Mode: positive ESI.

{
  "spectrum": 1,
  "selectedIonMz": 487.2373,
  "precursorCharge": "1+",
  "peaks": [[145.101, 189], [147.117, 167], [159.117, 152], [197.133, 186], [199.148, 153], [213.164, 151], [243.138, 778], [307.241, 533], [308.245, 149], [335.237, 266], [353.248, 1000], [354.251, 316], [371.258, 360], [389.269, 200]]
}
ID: C24H39O8S+; most likely C24H38O8S as [M+H]+. No structure assigned. Class: Steroids and steroid derivatives. (p = 0.93). Retention time: 3.6 min.
Assigned peaks: 145.101: C11H13+; 147.117: C11H15+; 159.117: C12H15+; 197.133: C15H17+; 199.148: C15H19+; 213.164: C16H21+; 243.138: C16H19O2+; 307.241: C23H31+; 389.269: C24H37O4+ (H2O4S lost)

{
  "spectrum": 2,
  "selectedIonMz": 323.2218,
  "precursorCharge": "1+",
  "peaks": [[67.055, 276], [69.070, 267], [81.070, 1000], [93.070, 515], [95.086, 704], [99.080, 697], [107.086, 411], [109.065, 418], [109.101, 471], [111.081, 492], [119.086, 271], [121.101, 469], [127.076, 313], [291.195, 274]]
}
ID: Precursor loses CH4O to 291.195. Low-mass fragments fit 119.086 C9H11+, 109.101 C8H13+, 107.086 C8H11+, 95.086 C7H11+, 93.070 C7H9+, 81.070 C6H9+, 69.070 C5H9+, 67.055 C5H7+. Retention time: 3.6 min.

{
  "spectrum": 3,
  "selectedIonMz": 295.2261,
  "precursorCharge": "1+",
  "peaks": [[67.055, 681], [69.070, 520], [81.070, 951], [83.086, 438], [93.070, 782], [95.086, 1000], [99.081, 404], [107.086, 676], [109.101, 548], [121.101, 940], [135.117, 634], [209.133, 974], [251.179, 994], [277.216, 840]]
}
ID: The ion is C18H31O3+. This scan alone may not settle the call. (p = 0.98). Retention time: 3.6 min.
Assigned peaks: 67.055: C5H7+; 69.070: C5H9+; 81.070: C6H9+; 83.086: C6H11+; 93.070: C7H9+; 95.086: C7H11+; 99.081: C6H11O+; 107.086: C8H11+; 109.101: C8H13+; 135.117: C10H15+; 277.216: C18H29O2+ (H2O lost)

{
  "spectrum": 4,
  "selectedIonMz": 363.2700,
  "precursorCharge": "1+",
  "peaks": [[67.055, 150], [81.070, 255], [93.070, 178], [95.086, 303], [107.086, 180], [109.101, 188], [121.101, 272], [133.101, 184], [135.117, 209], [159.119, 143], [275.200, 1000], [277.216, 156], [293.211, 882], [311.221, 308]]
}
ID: Low-mass fragments fit 135.117 C10H15+, 133.101 C10H13+, 109.101 C8H13+, 107.086 C8H11+, 95.086 C7H11+, 93.070 C7H9+, 81.070 C6H9+, 67.055 C5H7+. Retention time: 3.7 min.

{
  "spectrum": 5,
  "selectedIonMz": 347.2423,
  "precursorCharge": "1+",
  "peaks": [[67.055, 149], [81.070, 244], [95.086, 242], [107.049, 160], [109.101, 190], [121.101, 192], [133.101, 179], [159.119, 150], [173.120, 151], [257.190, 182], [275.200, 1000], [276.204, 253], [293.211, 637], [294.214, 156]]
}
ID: C18H35O6+; most likely C18H34O6 as [M+H]+. No structure assigned. Class: Fatty Acyls. (p = 0.99). Retention time: 3.7 min.
Assigned peaks: 67.055: C5H7+; 81.070: C6H9+; 95.086: C7H11+; 107.049: C7H7O+; 109.101: C8H13+; 133.101: C10H13+; 257.190: C18H25O+ (H10O5 lost); 275.200: C18H27O2+ (H8O4 lost); 293.211: C18H29O3+ (3 H2O lost)
Possible structures for C18H34O6 [M+H]+ (probability): 0.30 Phloionic acid, O=C(O)CCCCCCCC(O)C(O)CCCCCCCC(=O)O; 0.70 none of these

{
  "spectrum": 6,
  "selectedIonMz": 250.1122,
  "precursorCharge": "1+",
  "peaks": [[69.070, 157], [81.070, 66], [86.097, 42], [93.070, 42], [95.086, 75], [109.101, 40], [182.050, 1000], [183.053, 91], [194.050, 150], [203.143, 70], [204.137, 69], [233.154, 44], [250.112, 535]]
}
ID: Tentatively N-(3-methylbut-2-enyl)-2-methylsulfanyl-7H-purin-6-amine, CSc1nc(NCC=C(C)C)c2[nH]cnc2n1 (C11H15N5S, [M+H]+). (p = 0.64). Retention time: 3.7 min.
Assigned peaks: 69.070: C5H9+; 81.070: C6H9+; 86.097: C5H12N+; 93.070: C7H9+; 95.086: C7H11+; 109.101: C8H13+; 182.050: C6H8N5S+ (C5H8 lost); 194.050: C7H8N5S+ (C4H8 lost); 250.112: precursor
Possible structures for C11H15N5S [M+H]+ (probability): 0.64 N-(3-methylbut-2-enyl)-2-methylsulfanyl-7H-purin-6-amine, CSc1nc(NCC=C(C)C)c2[nH]cnc2n1; 0.36 none of these

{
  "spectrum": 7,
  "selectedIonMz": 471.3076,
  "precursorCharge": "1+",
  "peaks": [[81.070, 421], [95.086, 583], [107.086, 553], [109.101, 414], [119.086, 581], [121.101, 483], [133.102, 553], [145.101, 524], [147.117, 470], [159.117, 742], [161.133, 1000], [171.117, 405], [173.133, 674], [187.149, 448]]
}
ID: Low-mass fragments fit 173.133 C13H17+, 171.117 C13H15+, 161.133 C12H17+, 159.117 C12H15+, 147.117 C11H15+, 145.101 C11H13+, 133.102 C10H13+, 119.086 C9H11+, 109.101 C8H13+, 107.086 C8H11+, 95.086 C7H11+, 81.070 C6H9+. Retention time: 3.7 min.

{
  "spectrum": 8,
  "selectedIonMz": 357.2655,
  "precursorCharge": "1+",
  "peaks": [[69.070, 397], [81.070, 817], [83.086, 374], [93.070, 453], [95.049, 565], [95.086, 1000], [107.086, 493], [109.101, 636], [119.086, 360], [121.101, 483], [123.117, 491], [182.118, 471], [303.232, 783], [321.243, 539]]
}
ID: Precursor loses 2 H2O to 321.243. Low-mass fragments fit 123.117 C9H15+, 119.086 C9H11+, 109.101 C8H13+, 107.086 C8H11+, 95.086 C7H11+, 93.070 C7H9+, 83.086 C6H11+, 81.070 C6H9+, 69.070 C5H9+. Retention time: 3.7 min.

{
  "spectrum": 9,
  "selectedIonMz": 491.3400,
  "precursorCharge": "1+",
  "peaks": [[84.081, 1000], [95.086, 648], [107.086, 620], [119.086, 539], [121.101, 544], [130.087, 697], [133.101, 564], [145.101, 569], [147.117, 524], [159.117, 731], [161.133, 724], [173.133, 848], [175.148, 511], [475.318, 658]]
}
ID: Low-mass fragments fit 173.133 C13H17+, 161.133 C12H17+, 159.117 C12H15+, 147.117 C11H15+, 145.101 C11H13+, 133.101 C10H13+, 119.086 C9H11+, 107.086 C8H11+, 95.086 C7H11+, 84.081 C5H10N+. Retention time: 3.8 min.

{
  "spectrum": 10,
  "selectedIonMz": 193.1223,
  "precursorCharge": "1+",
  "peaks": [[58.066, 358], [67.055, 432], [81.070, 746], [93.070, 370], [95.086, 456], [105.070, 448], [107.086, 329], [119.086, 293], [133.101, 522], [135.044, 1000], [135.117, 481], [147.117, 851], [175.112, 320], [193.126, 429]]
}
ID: The ion is C12H17O2+. This scan alone may not settle the call. (p = 0.90). Retention time: 3.8 min.
Assigned peaks: 67.055: C5H7+; 81.070: C6H9+; 93.070: C7H9+; 95.086: C7H11+ (C5H6O2 lost); 105.070: C8H9+ (C4H8O2 lost); 107.086: C8H11+ (C4H6O2 lost); 119.086: C9H11+ (C3H6O2 lost); 133.101: C10H13+ (C2H4O2 lost); 135.044: C8H7O2+ (C4H10 lost); 135.117: C10H15+ (C2H2O2 lost); 147.117: C11H15+ (CH2O2 lost); 175.112: C12H15O+ (H2O lost)

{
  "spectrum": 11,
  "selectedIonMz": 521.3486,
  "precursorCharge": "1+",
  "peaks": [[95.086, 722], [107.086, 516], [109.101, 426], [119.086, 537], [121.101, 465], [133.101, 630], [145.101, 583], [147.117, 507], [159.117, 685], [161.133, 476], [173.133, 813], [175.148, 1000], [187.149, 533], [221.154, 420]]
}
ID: Low-mass fragments fit 173.133 C13H17+, 161.133 C12H17+, 159.117 C12H15+, 147.117 C11H15+, 145.101 C11H13+, 133.101 C10H13+, 119.086 C9H11+, 109.101 C8H13+, 107.086 C8H11+, 95.086 C7H11+. Retention time: 3.8 min.

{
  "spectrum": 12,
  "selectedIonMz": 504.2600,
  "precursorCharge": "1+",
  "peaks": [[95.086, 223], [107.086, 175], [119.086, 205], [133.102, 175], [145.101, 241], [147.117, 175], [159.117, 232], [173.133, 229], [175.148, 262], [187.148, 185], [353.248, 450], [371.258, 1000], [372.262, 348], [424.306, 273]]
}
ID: The ion is C24H42NO8S+. Class: Steroids and steroid derivatives. (p = 0.98). Retention time: 3.8 min.
Assigned peaks: 95.086: C7H11+; 107.086: C8H11+; 119.086: C9H11+; 133.102: C10H13+; 145.101: C11H13+; 147.117: C11H15+; 159.117: C12H15+; 173.133: C13H17+; 175.148: C13H19+; 187.148: C14H19+; 424.306: C24H42NO5+ (SO3 lost)

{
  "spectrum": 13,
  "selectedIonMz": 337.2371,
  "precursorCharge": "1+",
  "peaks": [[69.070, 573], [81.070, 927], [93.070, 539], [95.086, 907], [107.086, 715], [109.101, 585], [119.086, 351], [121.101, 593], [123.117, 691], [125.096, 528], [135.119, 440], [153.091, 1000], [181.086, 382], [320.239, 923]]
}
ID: Low-mass fragments fit 123.117 C9H15+, 119.086 C9H11+, 109.101 C8H13+, 107.086 C8H11+, 95.086 C7H11+, 93.070 C7H9+, 81.070 C6H9+, 69.070 C5H9+. Retention time: 3.8 min.

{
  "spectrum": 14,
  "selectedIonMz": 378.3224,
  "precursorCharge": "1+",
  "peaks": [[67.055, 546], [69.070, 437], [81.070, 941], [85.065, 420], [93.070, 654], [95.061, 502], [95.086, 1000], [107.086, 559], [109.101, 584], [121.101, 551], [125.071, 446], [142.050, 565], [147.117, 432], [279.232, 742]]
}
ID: Low-mass fragments fit 147.117 C11H15+, 142.050 C6H8NO3+, 109.101 C8H13+, 107.086 C8H11+, 95.086 C7H11+, 95.061 C5H7N2+, 93.070 C7H9+, 81.070 C6H9+, 69.070 C5H9+, 67.055 C5H7+. Formula candidates: C20H44NO5+ (score 0.27, explains 82%). Retention time: 3.8 min.

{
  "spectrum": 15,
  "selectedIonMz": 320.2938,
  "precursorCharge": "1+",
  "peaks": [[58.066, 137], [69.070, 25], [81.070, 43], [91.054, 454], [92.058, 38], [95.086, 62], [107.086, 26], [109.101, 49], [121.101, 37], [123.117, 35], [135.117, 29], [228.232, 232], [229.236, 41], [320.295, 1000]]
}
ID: C21H38NO+; most likely C21H38NO as [M]+. No structure assigned. Class: Benzene and substituted derivatives. (p = 0.90). Retention time: 3.8 min.
Assigned peaks: 58.066: C3H8N+; 69.070: C5H9+; 81.070: C6H9+; 91.054: C7H7+; 95.086: C7H11+; 107.086: C8H11+; 109.101: C8H13+; 123.117: C9H15+; 135.117: C10H15+; 228.232: C14H30NO+ (C7H8 lost); 320.295: precursor
Possible structures for C21H38NO [M]+ (probability): 0.49 benzyl-(12-hydroxydodecyl)-dimethylazanium, C[N+](C)(CCCCCCCCCCCCO)Cc1ccccc1; 0.08 benzyl-(11-hydroxydodecyl)-dimethylazanium, CC(O)CCCCCCCCCC[N+](C)(C)Cc1ccccc1; 0.05 benzyl-(2-hydroxydodecyl)-dimethylazanium, CCCCCCCCCCC(O)C[N+](C)(C)Cc1ccccc1; 0.38 none of these

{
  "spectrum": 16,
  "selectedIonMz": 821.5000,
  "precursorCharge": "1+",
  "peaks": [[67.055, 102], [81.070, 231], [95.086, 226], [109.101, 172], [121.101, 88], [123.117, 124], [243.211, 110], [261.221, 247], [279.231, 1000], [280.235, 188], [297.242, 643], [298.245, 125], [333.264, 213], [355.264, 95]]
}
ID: Low-mass fragments fit 123.117 C9H15+, 109.101 C8H13+, 95.086 C7H11+, 81.070 C6H9+, 67.055 C5H7+. Retention time: 3.8 min.

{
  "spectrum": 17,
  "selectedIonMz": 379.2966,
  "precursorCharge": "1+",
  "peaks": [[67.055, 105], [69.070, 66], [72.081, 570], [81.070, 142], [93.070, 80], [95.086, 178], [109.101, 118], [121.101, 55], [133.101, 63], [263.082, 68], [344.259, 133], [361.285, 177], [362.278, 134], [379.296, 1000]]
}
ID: C22H39N2O3+; most likely C22H38N2O3 as [M+H]+. No structure assigned. (p = 0.80). Retention time: 3.9 min.
Assigned peaks: 67.055: C5H7+; 69.070: C5H9+; 72.081: C4H10N+; 81.070: C6H9+; 93.070: C7H9+; 95.086: C7H11+; 109.101: C8H13+; 133.101: C10H13+; 344.259: C22H34NO2+ (H2O + NH3 lost); 361.285: C22H37N2O2+ (H2O lost); 379.296: precursor

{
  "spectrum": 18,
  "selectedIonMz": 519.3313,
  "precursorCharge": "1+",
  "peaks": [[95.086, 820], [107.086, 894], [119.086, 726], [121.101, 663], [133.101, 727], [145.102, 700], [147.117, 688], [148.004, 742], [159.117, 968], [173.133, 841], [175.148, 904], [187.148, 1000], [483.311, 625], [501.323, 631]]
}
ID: Precursor loses H2O to 501.323, 2 H2O to 483.311. Low-mass fragments fit 173.133 C13H17+, 159.117 C12H15+, 147.117 C11H15+, 145.102 C11H13+, 133.101 C10H13+, 119.086 C9H11+, 107.086 C8H11+, 95.086 C7H11+. Retention time: 3.9 min.

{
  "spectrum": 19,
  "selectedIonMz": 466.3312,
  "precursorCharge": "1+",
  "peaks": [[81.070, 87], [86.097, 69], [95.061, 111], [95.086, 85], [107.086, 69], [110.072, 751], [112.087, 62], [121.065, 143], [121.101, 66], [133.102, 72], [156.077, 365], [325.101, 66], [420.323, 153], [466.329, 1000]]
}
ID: Low-mass fragments fit 133.102 C10H13+, 107.086 C8H11+, 95.086 C7H11+, 95.061 C5H7N2+, 86.097 C5H12N+, 81.070 C6H9+. Retention time: 3.9 min.

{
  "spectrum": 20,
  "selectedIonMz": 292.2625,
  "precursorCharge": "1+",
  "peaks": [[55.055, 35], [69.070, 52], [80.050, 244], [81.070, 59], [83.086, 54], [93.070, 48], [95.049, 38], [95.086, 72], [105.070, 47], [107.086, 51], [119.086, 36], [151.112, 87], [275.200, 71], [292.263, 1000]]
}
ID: Tentative composition C19H34NO+. (p = 0.69). Retention time: 3.9 min.
Assigned peaks: 55.055: C4H7+; 69.070: C5H9+; 80.050: C5H6N+; 81.070: C6H9+; 83.086: C6H11+; 93.070: C7H9+; 95.049: C6H7O+; 95.086: C7H11+; 105.070: C8H9+; 107.086: C8H11+; 119.086: C9H11+; 151.112: C10H15O+; 292.263: precursor

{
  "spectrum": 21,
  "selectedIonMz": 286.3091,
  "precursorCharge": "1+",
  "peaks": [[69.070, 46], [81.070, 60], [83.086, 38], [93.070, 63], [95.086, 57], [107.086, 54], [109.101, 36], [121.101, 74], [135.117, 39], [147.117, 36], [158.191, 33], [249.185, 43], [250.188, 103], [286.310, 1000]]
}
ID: Low-mass fragments fit 158.191 C10H24N+, 83.086 C6H11+, 81.070 C6H9+, 69.070 C5H9+. Retention time: 3.9 min.

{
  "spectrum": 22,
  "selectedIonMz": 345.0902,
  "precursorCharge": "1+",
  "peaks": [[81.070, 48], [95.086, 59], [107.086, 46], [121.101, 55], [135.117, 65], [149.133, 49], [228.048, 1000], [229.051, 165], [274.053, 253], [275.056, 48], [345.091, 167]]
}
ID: C17H17N2O4S+; most likely C17H16N2O4S as [M+H]+. No structure assigned. (p = 0.74). Retention time: 3.9 min.
Assigned peaks: 81.070: C6H9+; 95.086: C7H11+; 107.086: C8H11+; 228.048: C13H10NOS+; 274.053: C14H12NO3S+ (C3H5NO lost); 345.091: precursor

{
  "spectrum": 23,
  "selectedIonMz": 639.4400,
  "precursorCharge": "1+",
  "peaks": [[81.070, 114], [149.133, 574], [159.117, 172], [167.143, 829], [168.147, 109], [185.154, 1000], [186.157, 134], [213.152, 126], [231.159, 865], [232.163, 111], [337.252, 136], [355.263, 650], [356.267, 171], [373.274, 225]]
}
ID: Low-mass fragments fit 159.117 C12H15+, 149.133 C11H17+, 81.070 C6H9+. Retention time: 4.0 min.

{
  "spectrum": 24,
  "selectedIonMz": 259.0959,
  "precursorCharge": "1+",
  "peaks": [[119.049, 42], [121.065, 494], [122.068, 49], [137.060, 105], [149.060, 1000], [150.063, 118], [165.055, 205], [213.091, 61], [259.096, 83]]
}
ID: Likely O-Desmethylangolensin, CC(C(=O)c1ccc(O)cc1O)c1ccc(O)cc1 (C15H14O4, [M+H]+). Class: Stilbenes. (p = 0.86). Retention time: 4.0 min.
Assigned peaks: 119.049: C8H7O+; 121.065: C8H9O+ (*C(C)c1ccc(O)cc1); 137.060: C8H9O2+; 149.060: C9H9O2+ (*C(=O)C(C)c1ccc(O)cc1); 165.055: C9H9O3+ (*C(C)C(=O)c1ccc(O)cc1O); 213.091: C14H13O2+ (CH2O2 lost); 259.096: precursor
Possible structures for C15H14O4 [M+H]+ (probability): 0.86 O-Desmethylangolensin, CC(C(=O)c1ccc(O)cc1O)c1ccc(O)cc1; 0.14 none of these

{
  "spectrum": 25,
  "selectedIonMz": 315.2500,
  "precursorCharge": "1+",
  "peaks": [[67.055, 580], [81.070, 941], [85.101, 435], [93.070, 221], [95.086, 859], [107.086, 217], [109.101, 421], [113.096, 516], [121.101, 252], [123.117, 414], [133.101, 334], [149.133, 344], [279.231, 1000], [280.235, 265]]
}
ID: C18H35O4+; most likely C18H34O4 as [M+H]+. No structure assigned. Class: Fatty Acyls. (p = 0.92). Retention time: 4.0 min.
Assigned peaks: 67.055: C5H7+; 81.070: C6H9+; 85.101: C6H13+; 93.070: C7H9+; 95.086: C7H11+; 107.086: C8H11+; 109.101: C8H13+; 113.096: C7H13O+; 123.117: C9H15+; 133.101: C10H13+; 149.133: C11H17+; 279.231: C18H31O2+ (2 H2O lost)

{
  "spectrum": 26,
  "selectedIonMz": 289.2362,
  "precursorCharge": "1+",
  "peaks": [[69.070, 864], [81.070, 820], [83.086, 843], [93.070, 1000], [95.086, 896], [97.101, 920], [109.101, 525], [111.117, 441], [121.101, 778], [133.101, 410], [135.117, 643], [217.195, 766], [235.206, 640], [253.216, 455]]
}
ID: C16H33O4+; most likely C16H32O4 as [M+H]+. No structure assigned. Class: Fatty Acyls. (p = 1.00). Retention time: 4.0 min.
Assigned peaks: 69.070: C5H9+; 81.070: C6H9+; 83.086: C6H11+; 93.070: C7H9+; 95.086: C7H11+; 97.101: C7H13+; 109.101: C8H13+; 111.117: C8H15+; 133.101: C10H13+; 135.117: C10H15+; 217.195: C16H25+ (H8O4 lost); 235.206: C16H27O+ (3 H2O lost); 253.216: C16H29O2+ (2 H2O lost)
Possible structures for C16H32O4 [M+H]+ (probability): 0.13 10,16-dihydroxyhexadecanoic acid, O=C(O)CCCCCCCCC(O)CCCCCCO; 0.05 9,16-dihydroxy-palmitic acid, O=C(O)CCCCCCCC(O)CCCCCCCO; 0.03 11,16-dihydroxyhexadecanoic acid, O=C(O)CCCCCCCCCC(O)CCCCCO; 0.79 none of these

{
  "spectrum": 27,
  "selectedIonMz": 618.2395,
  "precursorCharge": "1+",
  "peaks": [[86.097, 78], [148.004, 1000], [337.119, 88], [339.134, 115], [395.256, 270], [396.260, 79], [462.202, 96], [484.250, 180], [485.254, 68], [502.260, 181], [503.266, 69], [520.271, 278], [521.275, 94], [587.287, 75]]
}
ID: Tentatively 3-Sulfocholyltaurine, CC(CCC(=O)NCCS(=O)(=O)O)C1CCC2C3C(O)CC4CC(OS(=O)(=O)O)CCC4(C)C3CC(O)C12C or a related isomer (C26H45NO10S2, [M+Na]+). Class: Steroids and steroid derivatives. (p = 0.51). Retention time: 4.0 min.
Assigned peaks: 86.097: C5H12N+; 520.271: C26H43NNaO6S+ (H2O4S lost)
Possible structures for C26H45NO10S2 [M+Na]+ (probability): 0.13 3-Sulfocholyltaurine, CC(CCC(=O)NCCS(=O)(=O)O)C1CCC2C3C(O)CC4CC(OS(=O)(=O)O)CCC4(C)C3CC(O)C12C; 0.09 CC(CCC(=O)NCCS(=O)(=O)O)C1CCC2C3C(OS(=O)(=O)O)CC4CC(O)CCC4(C)C3CC(O)C12C; 0.07 CC(CCC(=O)NCCS(=O)(=O)O)C1CCC2C3C(OS(=O)(=O)O)C(O)C4CC(O)CCC4(C)C3CCC12C; 0.71 none of these

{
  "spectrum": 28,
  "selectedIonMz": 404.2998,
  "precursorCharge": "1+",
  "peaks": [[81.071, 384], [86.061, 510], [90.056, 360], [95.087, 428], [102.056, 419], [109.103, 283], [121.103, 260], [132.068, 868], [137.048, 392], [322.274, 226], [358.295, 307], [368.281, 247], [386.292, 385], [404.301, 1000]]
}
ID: Precursor loses H2O to 386.292, 2 H2O to 368.281, CH2O2 to 358.295. Low-mass fragments fit 102.056 C4H8NO2+, 95.087 C7H11+, 90.056 C3H8NO2+, 86.061 C4H8NO+, 81.071 C6H9+. Retention time: 4.0 min.

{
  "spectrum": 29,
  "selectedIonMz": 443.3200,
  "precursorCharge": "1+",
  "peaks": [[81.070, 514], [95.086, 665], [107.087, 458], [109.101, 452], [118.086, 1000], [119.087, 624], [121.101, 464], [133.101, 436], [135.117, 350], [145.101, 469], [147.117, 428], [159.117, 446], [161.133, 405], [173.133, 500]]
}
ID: Low-mass fragments fit 173.133 C13H17+, 161.133 C12H17+, 159.117 C12H15+, 147.117 C11H15+, 145.101 C11H13+, 135.117 C10H15+, 133.101 C10H13+, 118.086 C5H12NO2+, 109.101 C8H13+, 107.087 C8H11+, 95.086 C7H11+, 81.070 C6H9+. Retention time: 4.1 min.

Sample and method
Source: Mus musculus
Instrument: Q Exactive
This injection: material: feces; genotype: Ldlr knockout; health: obstructive sleep apnea model; treatment: intermittent hypoxia and hypercapnia; method: RPLC positive mode Q Exactive; medium: high-fat diet; time: age 10 weeks
Data set: OSA mice LDLR-KO feces (6 weeks; positive mode)
